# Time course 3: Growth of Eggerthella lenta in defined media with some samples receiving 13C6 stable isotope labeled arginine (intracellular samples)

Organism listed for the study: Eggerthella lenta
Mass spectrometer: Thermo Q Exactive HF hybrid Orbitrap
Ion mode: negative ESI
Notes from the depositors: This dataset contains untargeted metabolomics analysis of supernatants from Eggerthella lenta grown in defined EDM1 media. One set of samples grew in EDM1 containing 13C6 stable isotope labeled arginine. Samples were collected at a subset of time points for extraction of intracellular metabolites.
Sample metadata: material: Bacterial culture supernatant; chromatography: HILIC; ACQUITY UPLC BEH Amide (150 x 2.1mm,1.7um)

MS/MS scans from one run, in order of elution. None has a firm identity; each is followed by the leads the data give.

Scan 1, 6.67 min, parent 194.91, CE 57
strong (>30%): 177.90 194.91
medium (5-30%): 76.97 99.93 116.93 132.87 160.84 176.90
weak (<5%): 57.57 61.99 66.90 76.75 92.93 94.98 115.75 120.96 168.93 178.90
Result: Likely inorganic or metal-containing ion. This scan alone may not settle the call. (p = 0.78)

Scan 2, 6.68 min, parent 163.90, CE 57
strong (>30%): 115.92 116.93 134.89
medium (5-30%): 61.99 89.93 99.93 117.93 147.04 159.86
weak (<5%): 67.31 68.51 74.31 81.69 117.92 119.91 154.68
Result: Likely inorganic or metal-containing ion. This scan alone may not settle the call. (p = 0.75)

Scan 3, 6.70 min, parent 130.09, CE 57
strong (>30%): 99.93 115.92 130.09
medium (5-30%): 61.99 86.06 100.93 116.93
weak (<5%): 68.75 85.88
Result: Ion formula probably C6H12NO2-. This scan alone may not settle the call. The spectrum may be mixed.

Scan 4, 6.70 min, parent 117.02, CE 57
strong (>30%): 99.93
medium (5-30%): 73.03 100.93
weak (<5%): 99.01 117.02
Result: Ion formula C4H5O4-; adduct and structure open. This scan alone may not settle the call. The spectrum may be mixed.

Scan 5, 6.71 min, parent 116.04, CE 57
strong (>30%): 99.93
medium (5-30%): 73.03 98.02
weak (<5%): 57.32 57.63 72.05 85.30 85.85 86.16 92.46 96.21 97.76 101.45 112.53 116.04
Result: Ion formula C4H6NO3-; adduct and structure open. This scan alone may not settle the call. The spectrum may be mixed.

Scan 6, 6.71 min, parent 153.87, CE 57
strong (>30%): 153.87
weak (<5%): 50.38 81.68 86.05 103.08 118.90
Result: Likely inorganic or metal-containing ion. This scan alone may not settle the call. (p = 0.77)

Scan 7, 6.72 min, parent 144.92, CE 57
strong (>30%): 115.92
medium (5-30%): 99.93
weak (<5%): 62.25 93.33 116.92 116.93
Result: Likely inorganic or metal-containing ion. This scan alone may not settle the call. (p = 0.75)

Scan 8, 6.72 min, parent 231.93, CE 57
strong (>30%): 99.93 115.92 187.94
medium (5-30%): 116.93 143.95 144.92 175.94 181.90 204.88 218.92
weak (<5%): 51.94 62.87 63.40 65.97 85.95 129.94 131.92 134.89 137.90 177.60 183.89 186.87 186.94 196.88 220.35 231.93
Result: Likely inorganic or metal-containing ion. This scan alone may not settle the call. (p = 0.78)

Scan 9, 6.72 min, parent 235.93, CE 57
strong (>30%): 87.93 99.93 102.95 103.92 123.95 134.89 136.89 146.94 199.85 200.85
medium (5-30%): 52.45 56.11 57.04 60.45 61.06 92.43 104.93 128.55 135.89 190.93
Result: Likely inorganic or metal-containing ion. This scan alone may not settle the call. (p = 0.78)

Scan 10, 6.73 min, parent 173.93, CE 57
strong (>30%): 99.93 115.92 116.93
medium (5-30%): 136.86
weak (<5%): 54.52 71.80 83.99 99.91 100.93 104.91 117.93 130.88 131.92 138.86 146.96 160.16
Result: Likely inorganic or metal-containing ion. This scan alone may not settle the call. (p = 0.78)

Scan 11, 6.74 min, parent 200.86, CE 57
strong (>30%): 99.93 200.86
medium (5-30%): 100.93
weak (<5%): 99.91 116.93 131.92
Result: Likely inorganic or metal-containing ion. This scan alone may not settle the call. (p = 0.78)

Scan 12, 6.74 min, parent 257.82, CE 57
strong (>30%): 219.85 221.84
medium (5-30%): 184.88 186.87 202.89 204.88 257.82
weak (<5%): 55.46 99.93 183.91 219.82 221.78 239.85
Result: Likely inorganic or metal-containing ion. This scan alone may not settle the call. (p = 0.78)

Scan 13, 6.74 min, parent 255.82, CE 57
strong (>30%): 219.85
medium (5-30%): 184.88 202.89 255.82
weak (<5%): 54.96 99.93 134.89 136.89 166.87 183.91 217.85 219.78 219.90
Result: Likely inorganic or metal-containing ion. This scan alone may not settle the call. (p = 0.78)

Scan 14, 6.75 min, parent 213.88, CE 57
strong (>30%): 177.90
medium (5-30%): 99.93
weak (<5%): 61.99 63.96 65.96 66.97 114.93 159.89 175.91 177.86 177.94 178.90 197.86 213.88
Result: Likely inorganic or metal-containing ion. This scan alone may not settle the call. (p = 0.78)

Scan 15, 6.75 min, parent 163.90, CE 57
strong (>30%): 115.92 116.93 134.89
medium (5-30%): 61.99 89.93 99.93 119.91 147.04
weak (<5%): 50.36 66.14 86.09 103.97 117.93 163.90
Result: Likely inorganic or metal-containing ion. This scan alone may not settle the call. (p = 0.76)

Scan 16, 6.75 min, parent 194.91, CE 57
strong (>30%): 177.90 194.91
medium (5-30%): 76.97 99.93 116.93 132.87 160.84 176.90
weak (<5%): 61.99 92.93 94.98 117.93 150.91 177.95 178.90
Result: Likely inorganic or metal-containing ion. This scan alone may not settle the call. (p = 0.78)
